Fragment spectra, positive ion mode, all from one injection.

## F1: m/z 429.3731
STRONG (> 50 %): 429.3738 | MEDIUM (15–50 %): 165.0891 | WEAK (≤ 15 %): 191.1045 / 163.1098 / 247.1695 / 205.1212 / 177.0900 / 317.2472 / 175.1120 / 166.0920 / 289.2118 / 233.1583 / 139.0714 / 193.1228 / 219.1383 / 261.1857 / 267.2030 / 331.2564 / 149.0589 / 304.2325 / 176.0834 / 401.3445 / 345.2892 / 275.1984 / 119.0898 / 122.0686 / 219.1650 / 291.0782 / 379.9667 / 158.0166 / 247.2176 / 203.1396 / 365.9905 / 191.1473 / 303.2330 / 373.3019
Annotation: Ion formula probably C29H49O2+. Confidence 0.56. Observed at 7.0 min.
Peak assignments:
  149.0589 C9H9O2+
  163.1098 C11H15O+
  165.0891 C10H13O2+
  175.1120 C12H15O+
  177.0900 C11H13O2+
  191.1045 C12H15O2+
  193.1228 C12H17O2+
  205.1212 C13H17O2+
  219.1383 C14H19O2+
  247.1695 C16H23O2+
  261.1857 C17H25O2+
  275.1984 C18H27O2+
  303.2330 C20H31O2+
  317.2472 C21H33O2+
  429.3738 C29H49O2+ (precursor)
Candidates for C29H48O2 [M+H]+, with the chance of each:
  CC(=CCCC(C)CCCC1(C)CCc2c(C)c(O)c(C)c(C)c2O1)CCCC(C)C: 22%
  Stigmastane-3,6-dione, CCC(CCC(C)C1CCC2C3CC(=O)C4CC(=O)CCC4(C)C3CCC12C)C(C)C: 5%
  C=C(C)C(CCC(C)CCCC(C)C)CCC1(C)CCc2c(C)c(O)c(C)c(C)c2O1: 5%
  CCC(CCC(C)C1CCC2C3C(=O)C=C4CC(O)CCC4(C)C3CCC12C)C(C)C: 4%
  other: 64%

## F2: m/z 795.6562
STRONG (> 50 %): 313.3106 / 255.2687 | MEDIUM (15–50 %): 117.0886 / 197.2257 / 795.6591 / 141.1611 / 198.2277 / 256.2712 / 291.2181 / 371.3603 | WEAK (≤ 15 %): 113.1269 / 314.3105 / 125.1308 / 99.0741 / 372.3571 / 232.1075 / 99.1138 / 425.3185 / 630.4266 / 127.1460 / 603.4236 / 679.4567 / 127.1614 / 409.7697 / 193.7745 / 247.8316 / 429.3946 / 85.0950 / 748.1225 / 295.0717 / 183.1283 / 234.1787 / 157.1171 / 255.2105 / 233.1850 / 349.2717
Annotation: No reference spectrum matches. No formula scored well. Small ions: 127.1460 C9H19+, 125.1308 C9H17+. Observed at 7.2 min.

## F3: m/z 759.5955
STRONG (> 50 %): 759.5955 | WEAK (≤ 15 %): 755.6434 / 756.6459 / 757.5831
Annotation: Ion formula probably C41H84NaO10+. Another ion of the same compound would help confirm this. Observed at 7.0 min.

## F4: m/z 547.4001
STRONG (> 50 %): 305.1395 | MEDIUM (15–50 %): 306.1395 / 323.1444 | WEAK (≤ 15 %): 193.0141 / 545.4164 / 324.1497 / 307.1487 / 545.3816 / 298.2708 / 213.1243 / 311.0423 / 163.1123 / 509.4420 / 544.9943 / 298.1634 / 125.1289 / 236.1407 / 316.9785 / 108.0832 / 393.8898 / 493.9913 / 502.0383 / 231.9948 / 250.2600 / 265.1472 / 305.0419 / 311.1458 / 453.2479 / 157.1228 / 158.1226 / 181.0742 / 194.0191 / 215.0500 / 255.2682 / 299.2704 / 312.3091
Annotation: Likely formula C33H54O6 ([M+H]+, ion C33H55O6+). Confidence 0.92. Observed at 7.2 min.
Peak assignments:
  193.0141 C9H5O5+
  305.1395 C17H21O5+
  323.1444 C17H23O6+
Candidates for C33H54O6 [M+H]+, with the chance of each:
  Tris(2-ethylhexyl)trimellitate, CCCCC(CC)COC(=O)c1ccc(C(=O)OCC(CC)CCCC)c(C(=O)OCC(CC)CCCC)c1: 30%
  trioctyl benzene-1,2,4-tricarboxylate, CCCCCCCCOC(=O)c1ccc(C(=O)OCCCCCCCC)c(C(=O)OCCCCCCCC)c1: 14%
  tris(6-methylheptyl) benzene-1,2,4-tricarboxylate, CC(C)CCCCCOC(=O)c1ccc(C(=O)OCCCCCC(C)C)c(C(=O)OCCCCCC(C)C)c1: 9%
  trioctan-2-yl benzene-1,2,4-tricarboxylate, CCCCCCC(C)OC(=O)c1ccc(C(=O)OC(C)CCCCCC)c(C(=O)OC(C)CCCCCC)c1: 4%
  other: 43%

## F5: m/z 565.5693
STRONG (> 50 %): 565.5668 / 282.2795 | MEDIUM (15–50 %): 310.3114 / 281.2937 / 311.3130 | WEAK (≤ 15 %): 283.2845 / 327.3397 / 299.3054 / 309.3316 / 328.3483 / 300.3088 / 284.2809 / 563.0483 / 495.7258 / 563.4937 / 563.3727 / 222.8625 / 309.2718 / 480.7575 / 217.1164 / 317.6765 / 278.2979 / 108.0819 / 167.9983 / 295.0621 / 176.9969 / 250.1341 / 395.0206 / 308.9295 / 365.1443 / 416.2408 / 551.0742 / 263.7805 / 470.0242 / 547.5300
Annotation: [M+H]+ of C36H72N2O2; probably N-[2-(hexadecanoylamino)ethyl]octadecanamide, CCCCCCCCCCCCCCCCCC(=O)NCCNC(=O)CCCCCCCCCCCCCCC or a near isomer. Confidence 0.71. Observed at 7.4 min.
Peak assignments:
  281.2937 C18H37N2+
  282.2795 C18H36NO+
  299.3054 C18H39N2O+
  310.3114 C20H40NO+
  565.5668 C36H73N2O2+ (precursor)
Candidates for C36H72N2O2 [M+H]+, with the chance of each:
  N-[2-(hexadecanoylamino)ethyl]octadecanamide, CCCCCCCCCCCCCCCCCC(=O)NCCNC(=O)CCCCCCCCCCCCCCC: 71%
  other: 29%

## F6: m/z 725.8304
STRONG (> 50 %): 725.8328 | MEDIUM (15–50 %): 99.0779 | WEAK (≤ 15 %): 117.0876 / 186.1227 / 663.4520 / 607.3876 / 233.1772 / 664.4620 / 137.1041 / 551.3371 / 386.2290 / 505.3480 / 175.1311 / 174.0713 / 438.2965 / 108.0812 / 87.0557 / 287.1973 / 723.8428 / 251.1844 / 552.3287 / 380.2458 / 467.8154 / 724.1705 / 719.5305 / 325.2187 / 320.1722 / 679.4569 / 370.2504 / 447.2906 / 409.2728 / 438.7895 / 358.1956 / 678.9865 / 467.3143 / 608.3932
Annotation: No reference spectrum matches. No formula scored well. Small ions: 108.0812 C7H10N+, 87.0557 C3H7N2O+. Observed at 7.2 min.

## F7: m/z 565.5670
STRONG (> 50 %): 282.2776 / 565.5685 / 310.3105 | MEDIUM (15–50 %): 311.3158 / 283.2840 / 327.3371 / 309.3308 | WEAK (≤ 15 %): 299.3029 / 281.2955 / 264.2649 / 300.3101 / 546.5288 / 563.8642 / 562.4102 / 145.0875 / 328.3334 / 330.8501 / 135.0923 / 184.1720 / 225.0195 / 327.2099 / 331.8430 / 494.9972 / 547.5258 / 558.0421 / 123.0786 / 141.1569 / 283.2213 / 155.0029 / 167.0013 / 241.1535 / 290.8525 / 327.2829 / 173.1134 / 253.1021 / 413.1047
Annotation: [M+H]+ of C36H72N2O2; probably N-[2-(hexadecanoylamino)ethyl]octadecanamide, CCCCCCCCCCCCCCCCCC(=O)NCCNC(=O)CCCCCCCCCCCCCCC or a near isomer. Confidence 0.71. Observed at 7.3 min.
Peak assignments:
  264.2649 C18H34N+
  281.2955 C18H37N2+
  282.2776 C18H36NO+
  299.3029 C18H39N2O+
  310.3105 C20H40NO+
  327.3371 C20H43N2O+
  565.5685 C36H73N2O2+ (precursor)
Candidates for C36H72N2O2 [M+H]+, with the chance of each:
  N-[2-(hexadecanoylamino)ethyl]octadecanamide, CCCCCCCCCCCCCCCCCC(=O)NCCNC(=O)CCCCCCCCCCCCCCC: 71%
  other: 29%

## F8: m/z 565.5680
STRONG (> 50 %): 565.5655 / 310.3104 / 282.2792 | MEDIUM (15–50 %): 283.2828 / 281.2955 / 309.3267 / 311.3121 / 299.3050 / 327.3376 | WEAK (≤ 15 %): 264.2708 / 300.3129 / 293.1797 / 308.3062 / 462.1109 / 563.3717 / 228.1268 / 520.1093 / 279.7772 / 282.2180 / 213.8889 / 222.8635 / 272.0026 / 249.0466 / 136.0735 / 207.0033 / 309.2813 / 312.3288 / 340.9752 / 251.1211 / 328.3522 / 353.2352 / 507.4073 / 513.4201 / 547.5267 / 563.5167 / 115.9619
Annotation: [M+H]+ of C36H72N2O2; probably N-[2-(hexadecanoylamino)ethyl]octadecanamide, CCCCCCCCCCCCCCCCCC(=O)NCCNC(=O)CCCCCCCCCCCCCCC or a near isomer. Confidence 0.72. Observed at 7.4 min.
Peak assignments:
  281.2955 C18H37N2+
  282.2792 C18H36NO+
  299.3050 C18H39N2O+
  309.3267 C20H41N2+
  310.3104 C20H40NO+
  327.3376 C20H43N2O+
  565.5655 C36H73N2O2+ (precursor)
Candidates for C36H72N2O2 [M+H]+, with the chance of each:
  N-[2-(hexadecanoylamino)ethyl]octadecanamide, CCCCCCCCCCCCCCCCCC(=O)NCCNC(=O)CCCCCCCCCCCCCCC: 72%
  other: 28%

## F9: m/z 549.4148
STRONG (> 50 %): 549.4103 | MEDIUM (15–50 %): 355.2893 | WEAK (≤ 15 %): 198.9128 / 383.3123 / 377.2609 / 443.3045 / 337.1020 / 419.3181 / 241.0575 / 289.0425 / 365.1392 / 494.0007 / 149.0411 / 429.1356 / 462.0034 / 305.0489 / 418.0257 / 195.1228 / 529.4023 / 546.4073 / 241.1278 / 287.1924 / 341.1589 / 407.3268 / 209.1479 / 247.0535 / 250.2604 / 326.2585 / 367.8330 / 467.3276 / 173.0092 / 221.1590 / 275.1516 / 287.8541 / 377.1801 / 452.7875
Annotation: Ion formula probably C31H58NaO6+. A better scan would help confirm this. Observed at 7.1 min.

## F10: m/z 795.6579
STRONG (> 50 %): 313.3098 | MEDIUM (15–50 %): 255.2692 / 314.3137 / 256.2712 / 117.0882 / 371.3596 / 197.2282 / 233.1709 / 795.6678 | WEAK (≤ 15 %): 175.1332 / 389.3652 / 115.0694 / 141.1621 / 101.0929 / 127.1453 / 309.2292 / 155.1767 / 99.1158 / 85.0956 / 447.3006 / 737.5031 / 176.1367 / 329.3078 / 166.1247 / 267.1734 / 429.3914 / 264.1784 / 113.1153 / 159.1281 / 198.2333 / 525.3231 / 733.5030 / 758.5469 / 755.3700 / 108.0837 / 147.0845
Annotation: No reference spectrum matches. No formula scored well. Small ions: 141.1621 C10H21+, 99.1158 C7H15+. Observed at 7.2 min.

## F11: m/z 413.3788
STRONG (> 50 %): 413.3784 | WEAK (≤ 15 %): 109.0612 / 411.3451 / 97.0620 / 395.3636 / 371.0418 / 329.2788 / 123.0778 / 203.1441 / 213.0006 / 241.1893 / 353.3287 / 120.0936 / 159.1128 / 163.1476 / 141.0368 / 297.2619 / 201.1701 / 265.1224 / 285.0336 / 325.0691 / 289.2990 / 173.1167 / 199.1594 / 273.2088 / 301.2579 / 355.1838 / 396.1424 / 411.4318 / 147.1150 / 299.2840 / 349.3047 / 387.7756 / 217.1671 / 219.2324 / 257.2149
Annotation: Ion formula probably C29H49O+. Observed at 7.2 min.

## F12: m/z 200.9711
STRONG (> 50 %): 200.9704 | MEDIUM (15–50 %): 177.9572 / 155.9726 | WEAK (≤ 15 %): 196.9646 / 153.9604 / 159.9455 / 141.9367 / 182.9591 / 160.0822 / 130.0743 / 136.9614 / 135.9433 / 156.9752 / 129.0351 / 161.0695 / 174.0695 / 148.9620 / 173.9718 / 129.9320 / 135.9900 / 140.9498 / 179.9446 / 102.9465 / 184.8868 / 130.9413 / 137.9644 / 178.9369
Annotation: Likely inorganic or metal-containing ion. A better scan would help confirm this. Confidence 0.78. Observed at 7.4 min.

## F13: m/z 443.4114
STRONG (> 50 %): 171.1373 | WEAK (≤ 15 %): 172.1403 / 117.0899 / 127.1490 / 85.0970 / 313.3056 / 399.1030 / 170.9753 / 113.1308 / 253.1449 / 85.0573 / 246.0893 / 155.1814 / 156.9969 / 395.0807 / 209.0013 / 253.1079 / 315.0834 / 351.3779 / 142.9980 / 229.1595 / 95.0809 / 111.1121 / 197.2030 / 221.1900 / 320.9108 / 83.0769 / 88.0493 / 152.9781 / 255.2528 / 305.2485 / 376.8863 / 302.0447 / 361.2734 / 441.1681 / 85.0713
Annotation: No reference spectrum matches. Ranked ion formulas (unconfirmed): C27H55O4+ (score 0.55, explains 42%). Top candidate: [M+H]+ of C27H54O4. If C27H55O4+: peaks explained: 313.3056 C20H41O2+, 171.1373 C10H19O2+, 127.1490 C9H19+, 117.0899 C6H13O2+, 113.1308 C8H17+. Observed at 7.3 min.

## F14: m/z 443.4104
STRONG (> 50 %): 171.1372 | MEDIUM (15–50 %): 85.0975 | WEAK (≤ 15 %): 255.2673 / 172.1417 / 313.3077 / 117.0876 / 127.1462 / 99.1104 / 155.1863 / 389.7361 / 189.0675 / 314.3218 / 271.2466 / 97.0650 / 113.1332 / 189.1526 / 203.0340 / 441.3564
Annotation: Ion formula probably C27H55O4+. Confidence 0.53. Observed at 7.3 min.
Peak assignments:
  127.1462 C9H19+
  171.1372 C10H19O2+
  255.2673 C17H35O+
  313.3077 C20H41O2+
Candidates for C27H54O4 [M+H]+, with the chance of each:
  2-(2-pentadecoxyethoxy)ethyl octanoate, CCCCCCCCCCCCCCCOCCOCCOC(=O)CCCCCCC: 7%
  2-(2-pentadecoxyethoxy)ethyl 2-ethylhexanoate, CCCCCCCCCCCCCCCOCCOCCOC(=O)C(CC)CCCC: 6%
  other: 87%

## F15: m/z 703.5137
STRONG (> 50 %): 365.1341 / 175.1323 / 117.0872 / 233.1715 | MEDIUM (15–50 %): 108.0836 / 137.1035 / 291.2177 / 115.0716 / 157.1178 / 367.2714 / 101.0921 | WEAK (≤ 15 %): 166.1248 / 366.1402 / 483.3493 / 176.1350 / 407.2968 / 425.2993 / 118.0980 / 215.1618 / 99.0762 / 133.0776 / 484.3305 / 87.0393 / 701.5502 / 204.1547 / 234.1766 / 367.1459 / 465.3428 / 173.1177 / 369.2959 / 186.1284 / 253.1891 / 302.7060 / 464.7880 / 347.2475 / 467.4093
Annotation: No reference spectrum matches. No formula scored well. Small ions: 118.0980 C4H12N3O+. Observed at 7.2 min.

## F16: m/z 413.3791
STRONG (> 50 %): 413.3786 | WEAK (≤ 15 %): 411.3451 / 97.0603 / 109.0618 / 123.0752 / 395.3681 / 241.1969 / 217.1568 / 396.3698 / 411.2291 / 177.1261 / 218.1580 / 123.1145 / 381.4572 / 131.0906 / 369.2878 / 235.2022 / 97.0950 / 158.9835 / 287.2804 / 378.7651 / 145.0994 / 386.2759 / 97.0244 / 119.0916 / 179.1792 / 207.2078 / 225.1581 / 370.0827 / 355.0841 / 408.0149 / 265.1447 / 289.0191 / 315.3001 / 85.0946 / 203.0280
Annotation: Ion formula probably C29H49O+. A better scan would help confirm this. Observed at 7.2 min.

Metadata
Organism: Homo sapiens
Mass spectrometer: maXis
Clinical group: healthy
Material: skin
Data set: DrugMetabolism
MassIVE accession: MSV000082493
